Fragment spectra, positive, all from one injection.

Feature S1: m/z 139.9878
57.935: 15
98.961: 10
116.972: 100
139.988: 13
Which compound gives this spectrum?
Reads as inorganic or metal-containing ion. Estimated probability 0.80. tR 9.8 min.

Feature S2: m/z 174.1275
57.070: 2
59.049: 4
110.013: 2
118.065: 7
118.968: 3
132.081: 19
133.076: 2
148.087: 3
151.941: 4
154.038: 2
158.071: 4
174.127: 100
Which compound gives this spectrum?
Tentatively 2,2,4-Trimethyl-1,2-dihydroquinoline, CC1=CC(C)(C)Nc2ccccc21 (C12H15N, [M+H]+). Estimated probability 0.58. tR 9.8 min.
Ranked candidates for C12H15N [M+H]+: 2,2,4-Trimethyl-1,2-dihydroquinoline, CC1=CC(C)(C)Nc2ccccc21, p=0.58 | not listed, p=0.42
Assigned peaks: 174.127 = C12H16N+ precursor | 132.081 = C9H10N+ | 118.065 = C8H8N+ | 57.070 = C4H9+

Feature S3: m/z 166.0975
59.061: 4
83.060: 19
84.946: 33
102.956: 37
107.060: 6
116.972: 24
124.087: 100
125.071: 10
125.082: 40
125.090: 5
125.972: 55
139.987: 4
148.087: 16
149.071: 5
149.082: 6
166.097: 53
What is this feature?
Ion C8H12N3O+, likely [M+H]+ of C8H11N3O; structure open. tR 9.8 min.

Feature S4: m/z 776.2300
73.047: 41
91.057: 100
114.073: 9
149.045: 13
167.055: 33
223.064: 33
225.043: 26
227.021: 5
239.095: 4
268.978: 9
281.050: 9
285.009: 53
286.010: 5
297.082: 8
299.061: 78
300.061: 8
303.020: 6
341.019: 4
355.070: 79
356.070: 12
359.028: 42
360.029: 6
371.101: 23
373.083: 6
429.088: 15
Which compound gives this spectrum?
Reads as siloxane background ion. Estimated probability 0.95. tR 9.9 min.

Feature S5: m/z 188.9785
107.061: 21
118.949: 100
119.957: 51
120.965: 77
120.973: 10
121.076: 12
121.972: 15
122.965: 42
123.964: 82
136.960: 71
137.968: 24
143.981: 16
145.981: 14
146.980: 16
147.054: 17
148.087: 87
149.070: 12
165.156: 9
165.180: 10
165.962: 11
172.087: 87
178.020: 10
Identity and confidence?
Reads as inorganic or metal-containing ion. This scan alone may not settle the call. Estimated probability 0.78. tR 9.9 min.

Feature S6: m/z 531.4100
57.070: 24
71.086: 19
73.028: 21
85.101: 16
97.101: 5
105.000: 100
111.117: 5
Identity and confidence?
Likely CCCCCCCCCCCCOC(=O)CCSCCC(=O)OCCCCCCC(O)CCCCC or a close isomer (C30H58O5S, [M+H]+). Class: Carboxylic acids and derivatives. Estimated probability 0.84. tR 9.9 min.
Ranked candidates for C30H58O5S [M+H]+: Didodecyl 3,3'-sulphinylbispropionate, CCCCCCCCCCCCOC(=O)CC[S+]([O-])CCC(=O)OCCCCCCCCCCCC, p=0.30 | CCCCCCCCCCCCOC(=O)CCSCCC(=O)OCCCCCCC(O)CCCCC, p=0.05 | CCCCCCCCCCCCOC(=O)CCSCC(O)C(=O)OCCCCCCCCCCCC, p=0.04 | CC(C)CCCCCCCCCOC(=O)CC[S+]([O-])CCC(=O)OCCCCCCCCCC(C)C (in silico), p=0.03 | CCCCCCCCCCCCOC(=O)CCSCCC(=O)OCCCCCCCCCCCCO (in silico), p=0.03 | not listed, p=0.55
Assigned peaks: 111.117 = C8H15+ | 105.000 = C3H5O2S+ | 97.101 = C7H13+ | 85.101 = C6H13+ | 73.028 = C3H5O2+ | 71.086 = C5H11+ | 57.070 = C4H9+

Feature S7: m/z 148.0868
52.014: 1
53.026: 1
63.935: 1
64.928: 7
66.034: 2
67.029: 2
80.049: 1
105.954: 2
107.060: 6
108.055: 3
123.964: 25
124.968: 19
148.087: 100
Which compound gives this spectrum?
Ion formula probably C8H10N3+. tR 9.9 min.

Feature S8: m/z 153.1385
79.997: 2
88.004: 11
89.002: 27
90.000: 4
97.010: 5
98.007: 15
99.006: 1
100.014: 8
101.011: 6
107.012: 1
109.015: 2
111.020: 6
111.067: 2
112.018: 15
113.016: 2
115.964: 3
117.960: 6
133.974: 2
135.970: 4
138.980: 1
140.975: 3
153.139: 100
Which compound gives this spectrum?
Ion formula C9H17N2+; adduct and structure open. Another ion of the same compound would help confirm this. tR 9.9 min.

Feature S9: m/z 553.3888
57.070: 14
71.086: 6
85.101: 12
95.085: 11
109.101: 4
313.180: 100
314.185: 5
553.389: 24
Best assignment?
Ion formula probably C30H58NaO5S+. This scan alone may not settle the call. Estimated probability 0.69. tR 9.9 min.
Ranked candidates for C30H58O5S [M+Na]+: Didodecyl 3,3'-sulphinylbispropionate, CCCCCCCCCCCCOC(=O)CC[S+]([O-])CCC(=O)OCCCCCCCCCCCC, p=0.24 | not listed, p=0.76
Assigned peaks: 553.389 = C30H58NaO5S+ precursor | 313.180 = C15H30NaO3S+ | 109.101 = C8H13+ | 95.085 = C7H11+ | 85.101 = C6H13+ | 71.086 = C5H11+ | 57.070 = C4H9+

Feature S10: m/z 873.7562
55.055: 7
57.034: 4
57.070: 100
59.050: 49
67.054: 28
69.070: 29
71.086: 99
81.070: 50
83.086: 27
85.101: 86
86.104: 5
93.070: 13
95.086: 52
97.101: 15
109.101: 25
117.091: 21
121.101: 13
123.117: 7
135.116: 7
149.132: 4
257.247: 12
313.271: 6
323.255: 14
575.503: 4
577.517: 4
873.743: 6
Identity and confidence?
Ion formula probably C55H101O7+. tR 9.9 min.
Assigned peaks: 577.517 = C37H69O4+ | 575.503 = C37H67O4+ | 257.247 = C16H33O2+ | 149.132 = C11H17+ | 135.116 = C10H15+ | 123.117 = C9H15+ | 121.101 = C9H13+ | 117.091 = C6H13O2+ | 109.101 = C8H13+ | 97.101 = C7H13+ | 95.086 = C7H11+ | 93.070 = C7H9+ | 85.101 = C6H13+ | 83.086 = C6H11+ | 81.070 = C6H9+ | 71.086 = C5H11+ | 69.070 = C5H9+ | 67.054 = C5H7+ | 59.050 = C3H7O+ | 57.070 = C4H9+ | 57.034 = C3H5O+ | 55.055 = C4H7+

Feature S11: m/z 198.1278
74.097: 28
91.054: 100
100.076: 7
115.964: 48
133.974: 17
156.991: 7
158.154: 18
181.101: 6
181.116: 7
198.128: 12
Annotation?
Ion formula C14H16N+; adduct and structure open. tR 10.0 min.

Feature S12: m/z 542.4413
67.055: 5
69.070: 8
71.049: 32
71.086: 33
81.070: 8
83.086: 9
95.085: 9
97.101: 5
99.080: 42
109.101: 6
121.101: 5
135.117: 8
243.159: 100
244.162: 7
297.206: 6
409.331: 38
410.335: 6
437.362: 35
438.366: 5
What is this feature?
Ion formula probably C31H60NO6+. tR 10.0 min.
Assigned peaks: 437.362 = C27H49O4+ | 409.331 = C25H45O4+ | 297.206 = C17H29O4+ | 243.159 = C13H23O4+ | 135.117 = C10H15+ | 121.101 = C9H13+ | 109.101 = C8H13+ | 99.080 = C6H11O+ | 97.101 = C7H13+ | 95.085 = C7H11+ | 83.086 = C6H11+ | 81.070 = C6H9+ | 71.086 = C5H11+ | 71.049 = C4H7O+ | 69.070 = C5H9+ | 67.055 = C5H7+

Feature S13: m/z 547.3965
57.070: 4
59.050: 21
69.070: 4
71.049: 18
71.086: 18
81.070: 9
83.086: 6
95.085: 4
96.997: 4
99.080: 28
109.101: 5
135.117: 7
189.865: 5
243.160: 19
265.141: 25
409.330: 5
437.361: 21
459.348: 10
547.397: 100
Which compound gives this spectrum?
Ion formula probably C31H56NaO6+. tR 10.0 min.
Assigned peaks: 547.397 = C31H56NaO6+ precursor | 459.348 = C29H47O4+ | 265.141 = C13H22NaO4+ | 243.160 = C13H23O4+ | 135.117 = C10H15+ | 109.101 = C8H13+ | 99.080 = C6H11O+ | 95.085 = C7H11+ | 83.086 = C6H11+ | 81.070 = C6H9+ | 71.086 = C5H11+ | 71.049 = C4H7O+ | 69.070 = C5H9+ | 59.050 = C3H7O+ | 57.070 = C4H9+

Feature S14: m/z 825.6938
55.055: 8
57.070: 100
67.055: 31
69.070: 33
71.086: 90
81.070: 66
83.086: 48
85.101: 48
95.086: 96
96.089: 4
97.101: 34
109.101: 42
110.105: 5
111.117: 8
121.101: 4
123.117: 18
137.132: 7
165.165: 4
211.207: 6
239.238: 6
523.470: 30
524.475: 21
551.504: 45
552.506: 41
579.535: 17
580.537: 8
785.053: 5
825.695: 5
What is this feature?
Ion formula probably C51H94NaO6+. tR 10.0 min.
Assigned peaks: 825.695 = C51H94NaO6+ precursor | 579.535 = C37H71O4+ | 551.504 = C35H67O4+ | 239.238 = C16H31O+ | 211.207 = C14H27O+ | 137.132 = C10H17+ | 123.117 = C9H15+ | 121.101 = C9H13+ | 111.117 = C8H15+ | 109.101 = C8H13+ | 97.101 = C7H13+ | 95.086 = C7H11+ | 85.101 = C6H13+ | 83.086 = C6H11+ | 81.070 = C6H9+ | 71.086 = C5H11+ | 69.070 = C5H9+ | 67.055 = C5H7+ | 57.070 = C4H9+ | 55.055 = C4H7+

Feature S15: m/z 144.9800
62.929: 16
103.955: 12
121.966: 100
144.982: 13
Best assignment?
Reads as inorganic or metal-containing ion. This scan alone may not settle the call. Estimated probability 0.78. tR 10.1 min.

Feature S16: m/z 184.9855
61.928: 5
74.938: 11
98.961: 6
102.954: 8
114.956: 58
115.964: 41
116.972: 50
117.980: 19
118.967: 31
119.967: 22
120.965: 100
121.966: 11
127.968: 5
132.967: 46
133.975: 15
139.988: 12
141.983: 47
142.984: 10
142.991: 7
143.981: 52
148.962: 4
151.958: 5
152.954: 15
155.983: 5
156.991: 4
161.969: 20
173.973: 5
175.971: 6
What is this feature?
Reads as inorganic or metal-containing ion. Estimated probability 0.80. tR 10.1 min.

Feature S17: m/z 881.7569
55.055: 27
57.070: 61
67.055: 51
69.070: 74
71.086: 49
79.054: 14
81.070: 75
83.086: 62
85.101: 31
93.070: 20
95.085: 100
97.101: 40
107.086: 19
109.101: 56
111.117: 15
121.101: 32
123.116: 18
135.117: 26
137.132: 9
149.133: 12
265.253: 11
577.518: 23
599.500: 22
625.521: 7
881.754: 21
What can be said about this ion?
Ion C55H102NaO6+, likely [M+Na]+ of C55H102O6; structure open. Class: Glycerolipids. Estimated probability 0.89. tR 10.1 min.
Assigned peaks: 881.754 = C55H102NaO6+ precursor | 599.500 = C37H68NaO4+ | 265.253 = C18H33O+ | 149.133 = C11H17+ | 137.132 = C10H17+ | 135.117 = C10H15+ | 123.116 = C9H15+ | 121.101 = C9H13+ | 111.117 = C8H15+ | 109.101 = C8H13+ | 107.086 = C8H11+ | 97.101 = C7H13+ | 95.085 = C7H11+ | 93.070 = C7H9+ | 85.101 = C6H13+ | 83.086 = C6H11+ | 81.070 = C6H9+ | 79.054 = C6H7+ | 71.086 = C5H11+ | 69.070 = C5H9+ | 67.055 = C5H7+ | 57.070 = C4H9+ | 55.055 = C4H7+

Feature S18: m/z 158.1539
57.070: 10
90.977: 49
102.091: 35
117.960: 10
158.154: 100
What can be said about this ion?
Ion C9H20NO+, likely [M+H]+ of C9H19NO; structure open. tR 10.1 min.

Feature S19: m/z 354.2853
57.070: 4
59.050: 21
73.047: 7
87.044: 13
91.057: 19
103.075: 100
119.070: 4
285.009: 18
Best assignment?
Ion C17H40NO6+, likely [M+NH4]+ of C17H36O6; structure open. Estimated probability 0.74. tR 10.2 min.
Ranked candidates for C17H36O6 [M+NH4]+: CCCCOCCOCCOCOCCOCCOCCCC, p=0.21 | CCCCCCOCCOCCOCCOCCOCCOC, p=0.07 | not listed, p=0.72
Assigned peaks: 119.070 = C5H11O3+ | 103.075 = C5H11O2+ | 87.044 = C4H7O2+ | 59.050 = C3H7O+ | 57.070 = C4H9+

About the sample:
Source given for the study: food fermentation metagenome
Mass spectrometer: Q Exactive
Preparation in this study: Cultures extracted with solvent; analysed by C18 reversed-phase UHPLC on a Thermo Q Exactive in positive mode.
Method: C18 RP-UHPLC positive, Q Exactive
Project: cheese cultures - Jan 2018
